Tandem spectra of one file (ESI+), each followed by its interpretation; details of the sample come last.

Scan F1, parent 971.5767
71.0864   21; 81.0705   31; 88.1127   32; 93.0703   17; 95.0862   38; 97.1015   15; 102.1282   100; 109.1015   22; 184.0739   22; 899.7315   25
By mass alone: 109.1015 C8H13+, 102.1282 C6H16N+, 97.1015 C7H13+, 95.0862 C7H11+, 93.0703 C7H9+, 88.1127 C5H14N+, 81.0705 C6H9+, 71.0864 C5H11+. RT = 14.9 min

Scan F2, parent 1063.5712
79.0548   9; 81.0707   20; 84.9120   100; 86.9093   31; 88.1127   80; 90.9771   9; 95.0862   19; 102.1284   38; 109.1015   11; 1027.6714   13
By mass alone: 109.1015 C8H13+, 102.1284 C6H16N+, 95.0862 C7H11+, 88.1127 C5H14N+, 81.0707 C6H9+, 79.0548 C6H7+. RT = 14.8 min

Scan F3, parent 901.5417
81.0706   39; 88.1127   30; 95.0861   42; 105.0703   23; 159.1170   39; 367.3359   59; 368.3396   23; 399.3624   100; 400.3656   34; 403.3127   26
By mass alone: 159.1170 C12H15+, 105.0703 C8H9+, 95.0861 C7H11+, 88.1127 C5H14N+, 81.0706 C6H9+. RT = 15.7 min

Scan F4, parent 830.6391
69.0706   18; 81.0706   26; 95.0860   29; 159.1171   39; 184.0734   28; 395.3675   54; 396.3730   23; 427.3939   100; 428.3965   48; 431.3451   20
By mass alone: 159.1171 C12H15+, 95.0860 C7H11+, 81.0706 C6H9+, 69.0706 C5H9+. RT = 16.5 min

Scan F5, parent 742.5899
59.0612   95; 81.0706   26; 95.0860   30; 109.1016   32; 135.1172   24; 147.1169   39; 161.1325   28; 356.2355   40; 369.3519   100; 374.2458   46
By mass alone: 147.1169 C11H15+, 135.1172 C10H15+, 109.1016 C8H13+, 95.0860 C7H11+, 81.0706 C6H9+, 59.0612 C2H7N2+. RT = 14.8 min

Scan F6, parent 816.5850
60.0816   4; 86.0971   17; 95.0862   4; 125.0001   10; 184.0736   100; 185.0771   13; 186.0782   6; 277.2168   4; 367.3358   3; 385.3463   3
Tentative composition C46H84NNaO7P+. Estimated probability 0.57. RT = 14.3 min

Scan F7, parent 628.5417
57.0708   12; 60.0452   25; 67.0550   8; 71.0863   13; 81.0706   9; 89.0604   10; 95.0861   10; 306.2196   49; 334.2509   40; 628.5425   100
By mass alone: 95.0861 C7H11+, 89.0604 C4H9O2+, 81.0706 C6H9+, 71.0863 C5H11+, 67.0550 C5H7+, 60.0452 C2H6NO+, 57.0708 C4H9+. Possible markers: 89.0604 (polyethylene glycol unit). RT = 14.5 min

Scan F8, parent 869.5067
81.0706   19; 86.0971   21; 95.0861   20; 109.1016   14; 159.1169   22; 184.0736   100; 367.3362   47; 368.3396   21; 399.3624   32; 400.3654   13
By mass alone: 109.1016 C8H13+, 95.0861 C7H11+, 86.0971 C5H12N+, 81.0706 C6H9+. RT = 15.2 min

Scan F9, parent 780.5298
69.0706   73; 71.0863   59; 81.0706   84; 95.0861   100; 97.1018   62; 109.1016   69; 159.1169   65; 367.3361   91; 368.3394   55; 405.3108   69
By mass alone: 109.1016 C8H13+, 97.1018 C7H13+, 95.0861 C7H11+, 81.0706 C6H9+, 71.0863 C5H11+, 69.0706 C5H9+. RT = 16.1 min

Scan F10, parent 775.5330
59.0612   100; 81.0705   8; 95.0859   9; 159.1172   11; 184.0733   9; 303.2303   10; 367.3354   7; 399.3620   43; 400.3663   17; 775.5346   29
By mass alone: 159.1172 C12H15+, 95.0859 C7H11+, 81.0705 C6H9+, 59.0612 C2H7N2+. RT = 16.6 min

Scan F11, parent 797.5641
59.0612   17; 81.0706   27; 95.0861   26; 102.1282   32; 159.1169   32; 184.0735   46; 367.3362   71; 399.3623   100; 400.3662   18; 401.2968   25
By mass alone: 102.1282 C6H16N+, 95.0861 C7H11+, 81.0706 C6H9+, 59.0612 C2H7N2+. RT = 14.8 min

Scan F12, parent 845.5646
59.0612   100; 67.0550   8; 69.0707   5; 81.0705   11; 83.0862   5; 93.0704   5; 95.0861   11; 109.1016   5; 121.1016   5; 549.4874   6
By mass alone: 95.0861 C7H11+, 93.0704 C7H9+, 81.0705 C6H9+, 67.0550 C5H7+, 59.0612 C2H7N2+. RT = 16.0 min

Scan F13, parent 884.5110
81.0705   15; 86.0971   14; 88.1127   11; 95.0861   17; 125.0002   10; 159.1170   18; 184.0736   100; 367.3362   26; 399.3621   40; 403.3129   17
By mass alone: 159.1170 C12H15+, 95.0861 C7H11+, 88.1127 C5H14N+, 86.0971 C5H12N+, 81.0705 C6H9+. RT = 14.8 min

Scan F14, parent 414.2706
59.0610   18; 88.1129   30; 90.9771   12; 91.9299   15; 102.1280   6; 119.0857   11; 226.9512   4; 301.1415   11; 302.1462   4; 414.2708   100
By mass alone: 119.0857 C9H11+, 102.1280 C6H16N+, 88.1129 C5H14N+, 59.0610 C2H7N2+. RT = 18.6 min

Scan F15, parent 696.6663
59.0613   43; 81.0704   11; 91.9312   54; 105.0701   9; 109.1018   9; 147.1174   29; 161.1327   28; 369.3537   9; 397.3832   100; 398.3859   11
[M+NH4]+ of C47H82O2; probably SE 29:1/18:1, CCCCCCCCC=CCCCCCCCC(=O)OC1CCC2(C)C(=CCC3C2CCC2(C)C(C(C)CCC(CC)C(C)C)CCC32)C1 or a near isomer. Class: Steroids and steroid derivatives. Estimated probability 0.88. RT = 17.6 min.
Candidates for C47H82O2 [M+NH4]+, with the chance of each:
- SE 29:1/18:1, CCCCCCCCC=CCCCCCCCC(=O)OC1CCC2(C)C(=CCC3C2CCC2(C)C(C(C)CCC(CC)C(C)C)CCC32)C1 (0.21)
- CCCCCCCCCC=CCCCCCCCC(=O)OC1CCC2(C)C(=CCC3C2CCC2(C)C(C(C)CCC(C)C(C)C)CCC32)C1 (0.07)
- CCCCCC=CCC=CCCCCCCCC(=O)OC1CCCC2CCC3C4CCC(C(C)CCC(CC)C(C)C)C4(C)CCC3C21C (0.04)
- none of these (0.68)

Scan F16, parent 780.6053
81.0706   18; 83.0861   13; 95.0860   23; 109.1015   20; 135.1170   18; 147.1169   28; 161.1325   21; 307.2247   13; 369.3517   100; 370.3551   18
By mass alone: 147.1169 C11H15+, 135.1170 C10H15+, 109.1015 C8H13+, 95.0860 C7H11+, 83.0861 C6H11+, 81.0706 C6H9+. RT = 15.8 min

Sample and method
Sample origin: Homo sapiens
Instrument: Q-Exactive
Preparation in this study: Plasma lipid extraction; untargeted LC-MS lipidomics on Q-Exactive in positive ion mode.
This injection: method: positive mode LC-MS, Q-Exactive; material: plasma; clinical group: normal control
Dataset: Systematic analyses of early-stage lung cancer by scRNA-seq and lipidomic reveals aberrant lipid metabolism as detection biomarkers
